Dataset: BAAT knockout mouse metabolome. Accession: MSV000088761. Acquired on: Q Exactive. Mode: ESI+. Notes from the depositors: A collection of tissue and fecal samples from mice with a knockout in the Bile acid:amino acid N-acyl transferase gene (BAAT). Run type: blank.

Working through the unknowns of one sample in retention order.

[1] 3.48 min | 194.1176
(58.0653 : 27) <C3H8N+ (loss of C8H8O2)>
(91.0667 : 4)
(103.0536 : 4) <C8H7+ (loss of C3H9NO2)>
(107.0489 : 19) <C7H7O+ (loss of C4H9NO)>
(120.0809 : 20) <C8H10N+ (loss of C3H6O2)>
(135.0440 : 93) <C8H7O2+ (loss of C3H9N)>
(136.8522 : 4)
(148.1130 : 4)
(149.0604 : 4) <C9H9O2+ (loss of C2H7N)>
(194.1176 : 100) <C11H16NO2+ precursor>
Result: [M]+ of C11H16NO2; best candidate, uncertain: (4-carboxyphenyl)methyl-trimethylazanium, C[N+](C)(C)Cc1ccc(C(=O)O)cc1. Confidence 0.55.
Ranked candidates for C11H16NO2 [M]+: (4-carboxyphenyl)methyl-trimethylazanium, C[N+](C)(C)Cc1ccc(C(=O)O)cc1: 0.55; (3-carboxyphenyl)methyl-trimethylazanium, C[N+](C)(C)Cc1cccc(C(=O)O)c1: 0.06; something else: 0.39

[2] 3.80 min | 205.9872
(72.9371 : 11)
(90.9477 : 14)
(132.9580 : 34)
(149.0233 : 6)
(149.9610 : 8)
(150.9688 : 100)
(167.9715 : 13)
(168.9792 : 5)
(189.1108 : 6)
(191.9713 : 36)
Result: Reads as inorganic or metal-containing ion. Confidence 0.80.

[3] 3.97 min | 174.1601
(58.0653 : 7) <C3H8N+ (loss of C5H12N2O)>
(72.9373 : 3)
(86.0963 : 11) <C5H12N+ (loss of C3H8N2O)>
(103.1229 : 7) <C5H15N2+ (loss of C3H5NO)>
(113.9641 : 4)
(129.1021 : 100) <C6H13N2O+ (loss of C2H7N)>
(132.9587 : 5)
(146.0605 : 3)
(150.9689 : 12)
(174.1604 : 9) <C8H20N3O+ precursor>
Result: Composition C8H20N3O+; not identified further. A better scan would help confirm this. Confidence 0.96.
Ranked candidates for C8H19N3O [M+H]+: 1-[3-(dimethylamino)propyl]-3-ethylurea, CCNC(=O)NCCCN(C)C: 0.27; 3-[3-(dimethylamino)propyl]-1,1-dimethylurea, CN(C)CCCNC(=O)N(C)C: 0.03; something else: 0.70
